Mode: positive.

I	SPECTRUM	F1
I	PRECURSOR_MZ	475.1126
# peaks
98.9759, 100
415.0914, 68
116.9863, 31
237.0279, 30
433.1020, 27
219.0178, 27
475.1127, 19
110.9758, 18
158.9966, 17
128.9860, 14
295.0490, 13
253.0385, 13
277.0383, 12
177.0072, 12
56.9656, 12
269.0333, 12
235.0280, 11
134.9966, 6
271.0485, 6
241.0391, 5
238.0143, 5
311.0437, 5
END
Probably not a sample metabolite as such: calcium adduct ion, CaC18H27O12+. (p = 0.82). Collision energy 27.5.

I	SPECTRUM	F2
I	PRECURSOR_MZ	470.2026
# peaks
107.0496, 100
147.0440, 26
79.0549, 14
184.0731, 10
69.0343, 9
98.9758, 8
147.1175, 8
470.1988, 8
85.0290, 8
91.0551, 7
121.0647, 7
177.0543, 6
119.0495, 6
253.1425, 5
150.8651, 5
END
C22H32NO10+; most likely C22H28O10 as [M+NH4]+. No structure assigned. (p = 0.89). Collision energy 27.5.
Assigned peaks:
- 69.0343 C4H5O+
- 79.0549 C6H7+
- 85.0290 C4H5O2+
- 91.0551 C7H7+
- 107.0496 C7H7O+
- 119.0495 C8H7O+
- 121.0647 C8H9O+
- 147.0440 C9H7O2+
- 147.1175 C11H15+
- 177.0543 C10H9O3+
- 470.1988 C22H32NO10+ (precursor)

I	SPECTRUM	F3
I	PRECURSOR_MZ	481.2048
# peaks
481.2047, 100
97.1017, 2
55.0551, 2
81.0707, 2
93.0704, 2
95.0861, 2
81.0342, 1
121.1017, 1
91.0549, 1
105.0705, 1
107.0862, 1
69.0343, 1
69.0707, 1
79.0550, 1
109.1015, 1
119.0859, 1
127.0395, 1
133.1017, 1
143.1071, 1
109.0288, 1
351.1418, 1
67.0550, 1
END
Low-mass fragments fit 143.1071 C8H15O2+, 133.1017 C10H13+, 127.0395 C6H7O3+, 121.1017 C9H13+, 119.0859 C9H11+, 109.1015 C8H13+, 109.0288 C6H5O2+, 107.0862 C8H11+, 105.0705 C8H9+, 97.1017 C7H13+, 95.0861 C7H11+, 93.0704 C7H9+, 91.0549 C7H7+, 81.0707 C6H9+, 81.0342 C5H5O+, 79.0550 C6H7+, 69.0707 C5H9+, 69.0343 C4H5O+, 67.0550 C5H7+. Collision energy 27.5.

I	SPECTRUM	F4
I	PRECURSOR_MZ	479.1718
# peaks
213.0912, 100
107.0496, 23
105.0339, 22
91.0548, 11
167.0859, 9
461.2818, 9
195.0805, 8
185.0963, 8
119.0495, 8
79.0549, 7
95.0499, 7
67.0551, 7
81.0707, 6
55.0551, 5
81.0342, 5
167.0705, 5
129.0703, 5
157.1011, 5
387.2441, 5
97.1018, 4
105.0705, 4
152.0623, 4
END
Low-mass fragments fit 107.0496 C7H7O+, 95.0499 C6H7O+, 91.0548 C7H7+, 81.0707 C6H9+, 81.0342 C5H5O+, 79.0549 C6H7+, 67.0551 C5H7+, 55.0551 C4H7+. Candidate ion formulas, none certain: C15H31N2O15+ (score 0.24, explains 92%); C27H27O8+ (score 0.18, explains 92%). Collision energy 27.5.

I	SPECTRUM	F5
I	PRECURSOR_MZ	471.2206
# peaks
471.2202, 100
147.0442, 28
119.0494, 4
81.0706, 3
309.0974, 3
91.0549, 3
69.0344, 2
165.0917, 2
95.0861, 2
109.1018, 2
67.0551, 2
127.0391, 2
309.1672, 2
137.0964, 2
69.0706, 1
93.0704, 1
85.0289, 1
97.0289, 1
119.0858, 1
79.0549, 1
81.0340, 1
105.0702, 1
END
Low-mass fragments fit 165.0917 C10H13O2+, 137.0964 C9H13O+, 127.0391 C6H7O3+, 109.1018 C8H13+, 95.0861 C7H11+, 93.0704 C7H9+, 91.0549 C7H7+, 85.0289 C4H5O2+, 81.0706 C6H9+, 69.0706 C5H9+, 69.0344 C4H5O+, 67.0551 C5H7+. Candidate ion formulas, none certain: C21H36NaO10+ (score 0.18, explains 95%); C23H35O10+ (score 0.17, explains 96%). Collision energy 27.5.

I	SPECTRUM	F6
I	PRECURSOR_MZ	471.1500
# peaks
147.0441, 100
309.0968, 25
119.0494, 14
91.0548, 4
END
Ion formula C21H27O12+; adduct and structure open. (p = 1.00). Collision energy 27.5.
Assigned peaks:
- 91.0548 C7H7+
- 119.0494 C8H7O+
- 147.0441 C9H7O2+
- 309.0968 C15H17O7+
Candidates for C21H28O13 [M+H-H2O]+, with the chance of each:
- O=C(C=Cc1ccc(O)cc1)OCC1OC(O)C(OC2OC(CO)C(O)C(O)C2O)C(O)C1O: 13%
- O=C(C=Cc1ccc(O)cc1)OC1C(CO)OC(O)C(O)C1OC1OC(CO)C(O)C(O)C1O: 7%
- O=C(C=Cc1ccc(O)cc1)OC1C(CO)OC(CO)(OC2OC(CO)C(O)C(O)C2O)C1O (in silico): 5%
- other: 75%

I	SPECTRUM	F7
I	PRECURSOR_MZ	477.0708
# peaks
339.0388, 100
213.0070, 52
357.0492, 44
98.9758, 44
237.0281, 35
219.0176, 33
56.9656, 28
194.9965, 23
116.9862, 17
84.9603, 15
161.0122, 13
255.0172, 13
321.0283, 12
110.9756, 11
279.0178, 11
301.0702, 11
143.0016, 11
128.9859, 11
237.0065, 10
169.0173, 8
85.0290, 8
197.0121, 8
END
Reads as metal adduct ion. (p = 0.55). Collision energy 27.5.

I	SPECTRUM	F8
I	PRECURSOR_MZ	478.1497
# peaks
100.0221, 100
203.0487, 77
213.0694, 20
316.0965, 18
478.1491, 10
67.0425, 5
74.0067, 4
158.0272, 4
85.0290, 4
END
Precursor loses C6H10O5 to 316.0965. Candidate ion formulas, none certain: C18H28N3O10S+ (score 0.43, explains 95%). Collision energy 27.5.

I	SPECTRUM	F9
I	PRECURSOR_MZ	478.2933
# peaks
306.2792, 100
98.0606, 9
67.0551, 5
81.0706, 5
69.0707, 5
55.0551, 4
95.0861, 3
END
[M+H]+ of C23H44NO7P; probably GP-NAE 18:2, CCCCCC=CCC=CCCCCCCCC(=O)NCCOP(=O)(O)OCC(O)CO or a near isomer. (p = 0.74). Collision energy 27.5.
Assigned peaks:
- 55.0551 C4H7+
- 67.0551 C5H7+
- 69.0707 C5H9+
- 81.0706 C6H9+
- 98.0606 C5H8NO+
- 306.2792 C20H36NO+
Candidates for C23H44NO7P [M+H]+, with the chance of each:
- GP-NAE 18:2, CCCCCC=CCC=CCCCCCCCC(=O)NCCOP(=O)(O)OCC(O)CO: 74%
- other: 26%

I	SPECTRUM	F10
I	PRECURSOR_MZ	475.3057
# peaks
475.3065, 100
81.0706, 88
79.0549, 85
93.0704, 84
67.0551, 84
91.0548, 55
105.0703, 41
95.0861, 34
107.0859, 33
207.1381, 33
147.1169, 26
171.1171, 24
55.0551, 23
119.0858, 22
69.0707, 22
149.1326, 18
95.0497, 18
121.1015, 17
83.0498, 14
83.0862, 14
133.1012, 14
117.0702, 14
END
Best ion formula, uncertain: C28H43O6+. (p = 0.59). Collision energy 27.5.
Assigned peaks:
- 55.0551 C4H7+
- 67.0551 C5H7+
- 69.0707 C5H9+
- 79.0549 C6H7+
- 81.0706 C6H9+
- 83.0498 C5H7O+
- 83.0862 C6H11+
- 91.0548 C7H7+
- 93.0704 C7H9+
- 95.0497 C6H7O+
- 95.0861 C7H11+
- 105.0703 C8H9+
- 107.0859 C8H11+
- 117.0702 C9H9+
- 119.0858 C9H11+
- 121.1015 C9H13+
- 133.1012 C10H13+
- 147.1169 C11H15+
- 149.1326 C11H17+
- 171.1171 C13H15+
- 207.1381 C13H19O2+
- 475.3065 C28H43O6+ (precursor)

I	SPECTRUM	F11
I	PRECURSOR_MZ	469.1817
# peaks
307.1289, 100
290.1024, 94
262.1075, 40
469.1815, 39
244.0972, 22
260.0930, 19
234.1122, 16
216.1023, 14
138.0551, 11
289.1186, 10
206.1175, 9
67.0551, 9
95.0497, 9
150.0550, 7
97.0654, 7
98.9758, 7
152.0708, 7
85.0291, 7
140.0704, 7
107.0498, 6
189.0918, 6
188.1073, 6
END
Precursor loses C6H10O5 to 307.1289, C6H12O6 to 289.1186. Candidate ion formulas, none certain: C21H29N2O10+ (score 0.61, explains 97%). Assuming C21H29N2O10+: fragments: 307.1289 C15H19N2O5+, 290.1024 C15H16NO5+, 289.1186 C15H17N2O4+, 262.1075 C14H16NO4+, 260.0930 C14H14NO4+, 244.0972 C14H14NO3+, 234.1122 C13H16NO3+, 216.1023 C13H14NO2+, 206.1175 C12H16NO2+, 189.0918 C12H13O2+, 188.1073 C12H14NO+, 152.0708 C8H10NO2+, 150.0550 C8H8NO2+, 140.0704 C7H10NO2+, 138.0551 C7H8NO2+, 107.0498 C7H7O+, 97.0654 C6H9O+, 95.0497 C6H7O+, 85.0291 C4H5O2+, 67.0551 C5H7+. Collision energy 27.5.

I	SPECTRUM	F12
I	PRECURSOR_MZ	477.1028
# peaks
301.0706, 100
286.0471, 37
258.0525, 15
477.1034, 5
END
Tentatively Chrysoeriol glucuronide, COc1cc(-c2cc(=O)c3c(O)cc(OC4OC(C(=O)O)C(O)C(O)C4O)cc3o2)ccc1O or a related isomer (C22H20O12, [M+H]+). Class: Flavonoids. (p = 0.52). Collision energy 27.5.
Assigned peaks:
- 258.0525 C14H10O5+•
- 286.0471 C15H10O6+•
- 301.0706 C16H13O6+
- 477.1034 C22H21O12+ (precursor)
Candidates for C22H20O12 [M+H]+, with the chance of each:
- Chrysoeriol glucuronide, COc1cc(-c2cc(=O)c3c(O)cc(OC4OC(C(=O)O)C(O)C(O)C4O)cc3o2)ccc1O: 26%
- Diosmetin 7-glucuronide, COc1ccc(-c2cc(=O)c3c(O)cc(OC4OC(C(=O)O)C(O)C(O)C4O)cc3o2)cc1O: 17%
- other: 57%

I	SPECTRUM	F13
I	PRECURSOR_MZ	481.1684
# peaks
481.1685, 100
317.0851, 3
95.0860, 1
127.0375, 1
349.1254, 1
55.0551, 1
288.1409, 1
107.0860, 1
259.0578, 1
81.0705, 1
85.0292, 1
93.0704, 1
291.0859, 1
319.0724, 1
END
Precursor loses C5H8O4 to 349.1254. Low-mass fragments fit 107.0860 C8H11+, 95.0860 C7H11+, 93.0704 C7H9+, 85.0292 C4H5O2+, 81.0705 C6H9+, 55.0551 C4H7+. Collision energy 27.5.

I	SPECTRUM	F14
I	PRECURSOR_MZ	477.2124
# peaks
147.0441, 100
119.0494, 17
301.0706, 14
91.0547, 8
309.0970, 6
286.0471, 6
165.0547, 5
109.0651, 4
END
C25H33O9+; most likely C25H32O9 as [M+H]+. No structure assigned. (p = 0.78). Collision energy 27.5.
Assigned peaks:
- 91.0547 C7H7+
- 109.0651 C7H9O+
- 119.0494 C8H7O+
- 147.0441 C9H7O2+
- 165.0547 C9H9O3+
- 301.0706 C16H13O6+
- 309.0970 C15H17O7+

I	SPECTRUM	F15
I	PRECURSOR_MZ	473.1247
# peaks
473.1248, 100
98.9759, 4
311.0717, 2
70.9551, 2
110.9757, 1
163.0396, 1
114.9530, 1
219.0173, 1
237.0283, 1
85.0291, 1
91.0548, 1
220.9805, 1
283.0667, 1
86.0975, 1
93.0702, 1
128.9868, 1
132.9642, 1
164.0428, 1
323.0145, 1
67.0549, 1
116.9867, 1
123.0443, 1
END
Precursor loses C6H10O5 to 311.0717. Low-mass fragments fit 123.0443 C7H7O2+, 93.0702 C7H9+, 91.0548 C7H7+, 85.0291 C4H5O2+, 67.0549 C5H7+. Collision energy 27.5.

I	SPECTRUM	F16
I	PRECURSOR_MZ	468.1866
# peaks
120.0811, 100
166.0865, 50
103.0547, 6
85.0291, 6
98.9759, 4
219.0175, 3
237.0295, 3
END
Low-mass fragments fit 120.0811 C8H10N+, 103.0547 C8H7+, 85.0291 C4H5O2+. Collision energy 27.5.

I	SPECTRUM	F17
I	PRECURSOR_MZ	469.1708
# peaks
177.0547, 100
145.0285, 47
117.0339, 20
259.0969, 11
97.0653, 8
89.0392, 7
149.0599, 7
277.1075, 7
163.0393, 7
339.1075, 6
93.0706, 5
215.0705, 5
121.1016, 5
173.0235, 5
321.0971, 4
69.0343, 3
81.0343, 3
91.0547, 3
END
Candidate ion formulas, none certain: C22H29O11+ (score 0.90, explains 100%). Assuming C22H29O11+: assigned ions: 339.1075 C16H19O8+, 321.0971 C16H17O7+, 277.1075 C15H17O5+, 259.0969 C15H15O4+, 215.0705 C13H11O3+, 177.0547 C10H9O3+, 163.0393 C9H7O3+, 149.0599 C9H9O2+, 145.0285 C9H5O2+, 121.1016 C9H13+, 117.0339 C8H5O+, 97.0653 C6H9O+, 93.0706 C7H9+, 89.0392 C7H5+. Collision energy 27.5.

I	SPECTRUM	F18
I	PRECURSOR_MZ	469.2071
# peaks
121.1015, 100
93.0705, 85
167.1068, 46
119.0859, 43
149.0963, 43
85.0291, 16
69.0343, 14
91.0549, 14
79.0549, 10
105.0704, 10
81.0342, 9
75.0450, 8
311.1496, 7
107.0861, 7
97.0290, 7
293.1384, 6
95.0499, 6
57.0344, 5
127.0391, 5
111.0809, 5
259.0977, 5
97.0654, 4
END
Best ion formula, uncertain: C23H33O10+. (p = 0.89). Collision energy 27.5.
Assigned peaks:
- 57.0344 C3H5O+
- 69.0343 C4H5O+
- 75.0450 C3H7O2+
- 79.0549 C6H7+
- 81.0342 C5H5O+
- 85.0291 C4H5O2+
- 91.0549 C7H7+
- 93.0705 C7H9+
- 95.0499 C6H7O+
- 97.0290 C5H5O2+
- 97.0654 C6H9O+
- 105.0704 C8H9+
- 107.0861 C8H11+
- 111.0809 C7H11O+
- 119.0859 C9H11+
- 121.1015 C9H13+
- 127.0391 C6H7O3+
- 149.0963 C10H13O+
- 167.1068 C10H15O2+
- 259.0977 C15H15O4+
- 293.1384 C16H21O5+
- 311.1496 C16H23O6+

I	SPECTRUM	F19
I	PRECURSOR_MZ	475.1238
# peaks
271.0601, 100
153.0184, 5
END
[M+H]+ of C23H22O11; probably Apigenin 7-O-(6''-O-acetylglucoside), CC(=O)OCC1OC(Oc2cc(O)c3c(=O)cc(-c4ccc(O)cc4)oc3c2)C(O)C(O)C1O or a near isomer. (p = 0.72). Collision energy 27.5.
Assigned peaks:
- 153.0184 C7H5O4+
- 271.0601 C15H11O5+

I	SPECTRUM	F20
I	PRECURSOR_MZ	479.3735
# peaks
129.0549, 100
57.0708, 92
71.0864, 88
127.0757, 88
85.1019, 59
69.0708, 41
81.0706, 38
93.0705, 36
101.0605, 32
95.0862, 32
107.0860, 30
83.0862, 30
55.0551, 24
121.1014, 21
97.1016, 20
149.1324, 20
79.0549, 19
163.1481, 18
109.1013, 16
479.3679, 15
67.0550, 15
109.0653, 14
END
Low-mass fragments fit 163.1481 C12H19+, 149.1324 C11H17+, 129.0549 C6H9O3+, 127.0757 C7H11O2+, 121.1014 C9H13+, 109.1013 C8H13+, 109.0653 C7H9O+, 107.0860 C8H11+, 101.0605 C5H9O2+, 97.1016 C7H13+, 95.0862 C7H11+, 93.0705 C7H9+, 85.1019 C6H13+, 83.0862 C6H11+, 81.0706 C6H9+, 79.0549 C6H7+, 71.0864 C5H11+, 69.0708 C5H9+, 67.0550 C5H7+, 55.0551 C4H7+. Collision energy 27.5.

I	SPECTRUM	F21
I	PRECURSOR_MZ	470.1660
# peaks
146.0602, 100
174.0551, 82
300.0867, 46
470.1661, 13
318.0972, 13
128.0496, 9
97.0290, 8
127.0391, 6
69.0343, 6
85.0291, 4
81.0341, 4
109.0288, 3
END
Best ion formula, uncertain: C21H28NO11+. (p = 0.70). Collision energy 27.5.
Assigned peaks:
- 69.0343 C4H5O+
- 85.0291 C4H5O2+
- 97.0290 C5H5O2+
- 127.0391 C6H7O3+
- 128.0496 C9H6N+
- 146.0602 C9H8NO+
- 174.0551 C10H8NO2+
- 318.0972 C16H16NO6+
- 470.1661 C21H28NO11+ (precursor)

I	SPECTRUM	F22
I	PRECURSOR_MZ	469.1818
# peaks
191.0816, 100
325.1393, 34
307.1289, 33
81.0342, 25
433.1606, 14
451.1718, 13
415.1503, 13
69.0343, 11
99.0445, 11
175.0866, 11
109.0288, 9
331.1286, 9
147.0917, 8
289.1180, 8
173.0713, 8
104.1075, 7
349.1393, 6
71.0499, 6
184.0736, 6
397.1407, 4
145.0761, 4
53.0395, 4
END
Best ion formula, uncertain: C21H29N2O10+. (p = 0.85). Collision energy 27.5.
Assigned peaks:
- 69.0343 C4H5O+
- 71.0499 C4H7O+
- 81.0342 C5H5O+
- 99.0445 C5H7O2+
- 104.1075 C5H14NO+
- 109.0288 C6H5O2+
- 147.0917 C9H11N2+
- 173.0713 C10H9N2O+
- 175.0866 C10H11N2O+
- 191.0816 C10H11N2O2+
- 289.1180 C15H17N2O4+
- 307.1289 C15H19N2O5+
- 325.1393 C15H21N2O6+
- 331.1286 C17H19N2O5+
- 349.1393 C17H21N2O6+
- 397.1407 C21H21N2O6+
- 415.1503 C21H23N2O7+
- 433.1606 C21H25N2O8+
- 451.1718 C21H27N2O9+

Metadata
Study organism: Salix chienii
MS platform: Q Exactive
Title: Reference metabolome of Salix chienii, several tissues, redundant spectra removed
